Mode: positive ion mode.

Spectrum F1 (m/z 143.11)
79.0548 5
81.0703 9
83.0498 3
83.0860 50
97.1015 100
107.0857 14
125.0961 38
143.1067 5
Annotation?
No confident formula. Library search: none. It comes off at 434 s.

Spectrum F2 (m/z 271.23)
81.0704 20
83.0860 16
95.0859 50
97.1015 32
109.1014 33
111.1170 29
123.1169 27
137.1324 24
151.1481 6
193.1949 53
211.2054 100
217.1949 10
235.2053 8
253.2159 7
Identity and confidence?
No confident formula. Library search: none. It comes off at 418 s.

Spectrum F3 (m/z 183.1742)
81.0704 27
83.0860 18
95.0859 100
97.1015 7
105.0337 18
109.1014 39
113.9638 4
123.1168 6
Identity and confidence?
Fragments with one fitting formula: 123.1168 C9H15+, 109.1014 C8H13+, 97.1015 C7H13+, 95.0859 C7H11+, 83.0860 C6H11+, 81.0704 C6H9+. No confident formula. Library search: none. It comes off at 397 s.

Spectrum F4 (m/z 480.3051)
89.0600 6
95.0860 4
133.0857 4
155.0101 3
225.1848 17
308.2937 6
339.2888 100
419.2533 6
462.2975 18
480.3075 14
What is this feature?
Fragments with one fitting formula: 89.0600 C4H9O2+. No confident formula. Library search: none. It comes off at 400 s.

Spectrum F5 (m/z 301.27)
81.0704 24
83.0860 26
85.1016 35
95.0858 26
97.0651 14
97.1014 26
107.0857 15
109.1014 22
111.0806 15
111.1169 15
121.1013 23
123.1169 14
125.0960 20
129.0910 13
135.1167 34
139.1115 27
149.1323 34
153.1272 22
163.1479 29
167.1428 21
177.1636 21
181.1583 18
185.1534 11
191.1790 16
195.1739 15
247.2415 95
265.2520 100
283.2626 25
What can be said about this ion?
Fragments with one fitting formula: 97.1014 C7H13+, 97.0651 C6H9O+, 95.0858 C7H11+, 85.1016 C6H13+, 83.0860 C6H11+, 81.0704 C6H9+. No confident formula. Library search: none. It comes off at 433 s.

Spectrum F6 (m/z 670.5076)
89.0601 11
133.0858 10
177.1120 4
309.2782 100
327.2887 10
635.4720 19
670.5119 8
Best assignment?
Fragments with one fitting formula: 89.0601 C4H9O2+. No confident formula. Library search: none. It comes off at 431 s.

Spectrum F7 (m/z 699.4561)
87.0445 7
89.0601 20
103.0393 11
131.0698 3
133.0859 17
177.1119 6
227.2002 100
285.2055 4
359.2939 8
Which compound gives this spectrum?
Fragments with one fitting formula: 103.0393 C4H7O3+, 89.0601 C4H9O2+, 87.0445 C4H7O2+. Possible markers: 89.0601 (polyethylene glycol unit). No confident formula. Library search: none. It comes off at 423 s.

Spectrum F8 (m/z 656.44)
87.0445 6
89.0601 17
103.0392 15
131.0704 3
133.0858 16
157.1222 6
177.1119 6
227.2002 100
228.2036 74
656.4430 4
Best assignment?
Fragments with one fitting formula: 157.1222 C9H17O2+, 103.0392 C4H7O3+, 89.0601 C4H9O2+, 87.0445 C4H7O2+. Possible markers: 89.0601 (polyethylene glycol unit). No confident formula. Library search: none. It comes off at 419 s.

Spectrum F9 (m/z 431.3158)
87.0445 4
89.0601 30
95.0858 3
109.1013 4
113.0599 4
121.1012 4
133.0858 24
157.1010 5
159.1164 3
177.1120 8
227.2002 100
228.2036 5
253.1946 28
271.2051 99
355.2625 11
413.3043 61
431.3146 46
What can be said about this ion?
Fragments with one fitting formula: 89.0601 C4H9O2+. Possible markers: 89.0601 (polyethylene glycol unit). No confident formula. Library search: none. It comes off at 412 s.

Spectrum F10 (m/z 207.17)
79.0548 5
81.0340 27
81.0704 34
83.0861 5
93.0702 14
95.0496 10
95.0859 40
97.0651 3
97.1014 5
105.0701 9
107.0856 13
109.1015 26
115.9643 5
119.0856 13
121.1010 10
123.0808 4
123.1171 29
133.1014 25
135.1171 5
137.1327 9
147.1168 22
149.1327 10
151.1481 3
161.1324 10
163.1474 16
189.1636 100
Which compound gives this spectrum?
No confident formula. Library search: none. It comes off at 443 s.

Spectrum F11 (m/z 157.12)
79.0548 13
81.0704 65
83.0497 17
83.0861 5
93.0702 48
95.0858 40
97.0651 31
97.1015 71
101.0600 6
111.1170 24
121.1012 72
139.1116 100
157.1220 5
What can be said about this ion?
Fragments with one fitting formula: 97.0651 C6H9O+, 83.0861 C6H11+, 83.0497 C5H7O+, 81.0704 C6H9+. No confident formula. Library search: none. It comes off at 432 s.

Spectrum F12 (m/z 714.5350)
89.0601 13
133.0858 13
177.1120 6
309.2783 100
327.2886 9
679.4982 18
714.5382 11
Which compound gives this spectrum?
Fragments with one fitting formula: 89.0601 C4H9O2+. No confident formula. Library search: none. It comes off at 429 s.

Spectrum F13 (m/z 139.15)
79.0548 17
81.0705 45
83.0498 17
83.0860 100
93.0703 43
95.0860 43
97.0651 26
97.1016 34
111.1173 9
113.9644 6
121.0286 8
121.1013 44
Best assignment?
Fragments with one fitting formula: 111.1173 C8H15+, 97.1016 C7H13+, 95.0860 C7H11+, 83.0860 C6H11+, 81.0705 C6H9+. No confident formula. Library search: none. It comes off at 443 s.

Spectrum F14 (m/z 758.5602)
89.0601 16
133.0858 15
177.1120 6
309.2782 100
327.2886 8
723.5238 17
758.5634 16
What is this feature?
Fragments with one fitting formula: 89.0601 C4H9O2+. Possible markers: 89.0601 (polyethylene glycol unit). No confident formula. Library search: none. It comes off at 430 s.

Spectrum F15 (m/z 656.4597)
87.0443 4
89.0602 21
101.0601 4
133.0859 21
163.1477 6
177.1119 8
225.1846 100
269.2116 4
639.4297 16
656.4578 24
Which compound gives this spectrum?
Fragments with one fitting formula: 163.1477 C12H19+, 89.0602 C4H9O2+. Possible markers: 89.0602 (polyethylene glycol unit). No confident formula. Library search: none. It comes off at 395 s.

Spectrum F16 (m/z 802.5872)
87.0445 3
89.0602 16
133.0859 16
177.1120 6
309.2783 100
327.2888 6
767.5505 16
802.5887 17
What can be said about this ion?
Fragments with one fitting formula: 89.0602 C4H9O2+. Possible markers: 89.0602 (polyethylene glycol unit). No confident formula. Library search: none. It comes off at 427 s.

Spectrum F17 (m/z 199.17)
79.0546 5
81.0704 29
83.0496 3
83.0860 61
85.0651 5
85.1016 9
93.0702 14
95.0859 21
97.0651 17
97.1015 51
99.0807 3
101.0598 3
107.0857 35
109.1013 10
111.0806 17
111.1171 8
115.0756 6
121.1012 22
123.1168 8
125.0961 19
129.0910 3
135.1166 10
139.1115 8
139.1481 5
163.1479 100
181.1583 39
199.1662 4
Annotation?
Fragments with one fitting formula: 139.1115 C9H15O+, 125.0961 C8H13O+, 123.1168 C9H15+, 115.0756 C6H11O2+, 111.1171 C8H15+, 111.0806 C7H11O+, 109.1013 C8H13+, 97.1015 C7H13+, 97.0651 C6H9O+, 95.0859 C7H11+, 85.1016 C6H13+, 85.0651 C5H9O+, 83.0860 C6H11+, 81.0704 C6H9+. No confident formula. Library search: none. It comes off at 432 s.

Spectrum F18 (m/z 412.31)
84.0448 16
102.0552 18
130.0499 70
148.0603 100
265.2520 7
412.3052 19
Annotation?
Fragments with one fitting formula: 130.0499 C5H8NO3+, 102.0552 C4H8NO2+, 84.0448 C4H6NO+. Possible markers: 84.0448 (glutamate or glutamine fragment). No confident formula. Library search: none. It comes off at 439 s.

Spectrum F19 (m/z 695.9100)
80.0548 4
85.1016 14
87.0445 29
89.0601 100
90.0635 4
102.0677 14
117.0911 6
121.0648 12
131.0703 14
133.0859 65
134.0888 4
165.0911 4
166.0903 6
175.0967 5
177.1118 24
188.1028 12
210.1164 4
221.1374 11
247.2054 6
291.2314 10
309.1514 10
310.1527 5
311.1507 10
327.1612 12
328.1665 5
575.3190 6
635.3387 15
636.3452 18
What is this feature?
Fragments with one fitting formula: 131.0703 C6H11O3+, 121.0648 C8H9O+, 117.0911 C6H13O2+, 89.0601 C4H9O2+, 87.0445 C4H7O2+, 85.1016 C6H13+. Possible markers: 89.0601 (polyethylene glycol unit). No confident formula. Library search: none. It comes off at 400 s.

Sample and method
Sample origin: Homo sapiens
Mass spectrometer: Q Exactive
Material: feces
Method: Q Exactive
Dataset: AMG SeedGrant
